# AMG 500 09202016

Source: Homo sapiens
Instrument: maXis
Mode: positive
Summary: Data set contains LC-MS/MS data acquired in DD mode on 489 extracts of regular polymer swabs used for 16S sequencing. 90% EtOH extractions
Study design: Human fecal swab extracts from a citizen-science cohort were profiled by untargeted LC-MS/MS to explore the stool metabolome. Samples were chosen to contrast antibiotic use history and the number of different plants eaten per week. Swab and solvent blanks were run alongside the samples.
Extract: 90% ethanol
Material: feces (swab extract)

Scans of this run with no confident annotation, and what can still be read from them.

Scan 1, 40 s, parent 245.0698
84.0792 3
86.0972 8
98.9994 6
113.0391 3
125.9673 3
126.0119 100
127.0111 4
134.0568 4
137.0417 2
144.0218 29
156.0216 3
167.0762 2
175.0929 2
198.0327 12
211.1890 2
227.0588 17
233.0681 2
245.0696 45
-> Formula candidates: C8H13N4O3S+ (45% of fragment height). Losses from the precursor: H2O to 227.0588.

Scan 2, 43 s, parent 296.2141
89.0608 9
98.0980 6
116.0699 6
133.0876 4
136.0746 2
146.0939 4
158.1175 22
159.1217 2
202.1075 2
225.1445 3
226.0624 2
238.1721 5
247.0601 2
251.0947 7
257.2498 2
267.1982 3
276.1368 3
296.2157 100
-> Unknown.

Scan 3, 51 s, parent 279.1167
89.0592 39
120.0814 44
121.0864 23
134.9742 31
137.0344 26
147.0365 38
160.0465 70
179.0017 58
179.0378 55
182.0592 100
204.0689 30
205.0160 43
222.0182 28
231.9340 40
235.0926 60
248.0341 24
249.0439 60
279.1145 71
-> By mass alone: 89.0592 C4H9O2+.

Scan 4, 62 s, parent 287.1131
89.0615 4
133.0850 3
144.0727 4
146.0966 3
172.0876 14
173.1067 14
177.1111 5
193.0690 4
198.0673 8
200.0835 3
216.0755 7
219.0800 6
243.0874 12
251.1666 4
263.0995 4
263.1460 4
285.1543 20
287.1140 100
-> Ion formula probably C14H15N4O3+.

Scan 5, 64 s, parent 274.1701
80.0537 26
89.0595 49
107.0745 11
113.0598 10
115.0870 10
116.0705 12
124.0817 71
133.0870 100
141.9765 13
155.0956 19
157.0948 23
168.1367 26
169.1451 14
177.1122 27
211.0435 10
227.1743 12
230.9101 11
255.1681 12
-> By mass alone: 115.0870 C5H11N2O+.

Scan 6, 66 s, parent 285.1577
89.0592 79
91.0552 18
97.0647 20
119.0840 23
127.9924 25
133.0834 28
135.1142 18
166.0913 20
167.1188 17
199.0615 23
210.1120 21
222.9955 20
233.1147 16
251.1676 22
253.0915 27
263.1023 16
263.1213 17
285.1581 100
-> By mass alone: 97.0647 C6H9O+, 89.0592 C4H9O2+.

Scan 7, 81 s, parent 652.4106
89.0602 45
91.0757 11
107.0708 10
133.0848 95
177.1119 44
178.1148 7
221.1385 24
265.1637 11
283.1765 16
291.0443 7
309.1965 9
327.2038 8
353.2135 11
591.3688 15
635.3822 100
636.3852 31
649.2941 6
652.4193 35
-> Likely HO-PEG14-OH, OCCOCCOCCOCCOCCOCCOCCOCCOCCOCCOCCOCCOCCOCCO (C28H58O15, [M+NH4]+). Class: Organooxygen compounds. Estimated probability 0.79.
Possible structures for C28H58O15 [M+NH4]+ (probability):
HO-PEG14-OH, OCCOCCOCCOCCOCCOCCOCCOCCOCCOCCOCCOCCOCCOCCO 0.79
not listed 0.21
Peak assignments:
635.3822: C28H59O15+ (NH3 lost)
353.2135: C26H27N+•
283.1765: C15H25NO4+•
265.1637: C12H25O6+
221.1385: C10H21O5+
177.1119: C8H17O4+
133.0848: C6H13O3+
107.0708: C4H11O3+
91.0757: C4H11O2+
89.0602: C4H9O2+

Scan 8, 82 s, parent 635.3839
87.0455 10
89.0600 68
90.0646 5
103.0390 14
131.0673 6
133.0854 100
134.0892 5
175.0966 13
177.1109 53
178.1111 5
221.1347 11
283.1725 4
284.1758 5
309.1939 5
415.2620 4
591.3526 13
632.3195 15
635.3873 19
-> Likely HO-PEG14-OH, OCCOCCOCCOCCOCCOCCOCCOCCOCCOCCOCCOCCOCCOCCO (C28H58O15, [M+H]+). This scan alone may not settle the call. Estimated probability 0.79.
Possible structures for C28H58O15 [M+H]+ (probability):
HO-PEG14-OH, OCCOCCOCCOCCOCCOCCOCCOCCOCCOCCOCCOCCOCCOCCO 0.79
COC(COCCO)COCC(COCC(COCC(COCC(COCC(COCCO)OC)OC)OC)OC)OC 0.04
not listed 0.17
Peak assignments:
635.3873: C28H59O15+ precursor
177.1109: C8H17O4+
175.0966: C8H15O4+
133.0854: C6H13O3+
103.0390: C4H7O3+
89.0600: C4H9O2+

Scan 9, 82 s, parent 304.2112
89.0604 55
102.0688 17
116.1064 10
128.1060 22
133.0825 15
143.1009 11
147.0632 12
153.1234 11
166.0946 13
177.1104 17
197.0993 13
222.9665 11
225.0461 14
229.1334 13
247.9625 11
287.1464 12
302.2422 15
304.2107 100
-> By mass alone: 116.1064 C6H14NO+.

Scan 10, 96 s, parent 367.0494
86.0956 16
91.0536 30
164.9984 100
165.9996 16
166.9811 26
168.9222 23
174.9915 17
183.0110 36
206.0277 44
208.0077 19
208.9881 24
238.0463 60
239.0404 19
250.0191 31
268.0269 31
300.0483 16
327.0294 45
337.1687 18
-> By mass alone: 91.0536 C7H7+.

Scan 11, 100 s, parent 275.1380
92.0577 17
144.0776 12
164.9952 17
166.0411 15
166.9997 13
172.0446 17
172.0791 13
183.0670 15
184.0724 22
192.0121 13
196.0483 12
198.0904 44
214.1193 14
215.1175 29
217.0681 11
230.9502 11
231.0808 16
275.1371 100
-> Losses from the precursor: C2H4O2 to 215.1175.

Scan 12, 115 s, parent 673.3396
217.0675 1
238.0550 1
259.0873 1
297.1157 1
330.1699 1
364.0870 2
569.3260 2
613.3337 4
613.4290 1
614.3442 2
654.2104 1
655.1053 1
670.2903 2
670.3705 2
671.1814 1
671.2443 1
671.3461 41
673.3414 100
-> Ion formula probably C28H58KO15+. Another ion of the same compound would help confirm this.

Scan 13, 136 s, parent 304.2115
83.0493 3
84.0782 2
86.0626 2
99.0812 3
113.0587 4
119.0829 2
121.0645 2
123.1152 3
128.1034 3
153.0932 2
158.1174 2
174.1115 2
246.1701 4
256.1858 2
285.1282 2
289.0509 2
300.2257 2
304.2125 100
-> Ion formula probably C15H30NO5+.

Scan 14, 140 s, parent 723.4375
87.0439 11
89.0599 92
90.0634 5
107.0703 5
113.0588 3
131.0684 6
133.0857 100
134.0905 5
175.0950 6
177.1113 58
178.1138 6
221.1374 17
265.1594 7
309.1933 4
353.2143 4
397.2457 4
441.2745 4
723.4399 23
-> [M+H]+ of C32H66O17; best candidate, uncertain: HO-PEG16-OH, OCCOCCOCCOCCOCCOCCOCCOCCOCCOCCOCCOCCOCCOCCOCCOCCO. Class: Organooxygen compounds. Estimated probability 0.70.
Possible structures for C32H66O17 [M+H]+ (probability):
HO-PEG16-OH, OCCOCCOCCOCCOCCOCCOCCOCCOCCOCCOCCOCCOCCOCCOCCOCCO 0.70
not listed 0.30
Peak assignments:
723.4399: C32H67O17+ precursor
221.1374: C10H21O5+
177.1113: C8H17O4+
133.0857: C6H13O3+
107.0703: C4H11O3+
89.0599: C4H9O2+
87.0439: C4H7O2+

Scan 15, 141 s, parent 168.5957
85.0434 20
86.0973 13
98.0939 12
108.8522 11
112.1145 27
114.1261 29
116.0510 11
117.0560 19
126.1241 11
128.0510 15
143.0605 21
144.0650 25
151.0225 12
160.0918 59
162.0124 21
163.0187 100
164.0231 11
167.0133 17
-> Not annotated.
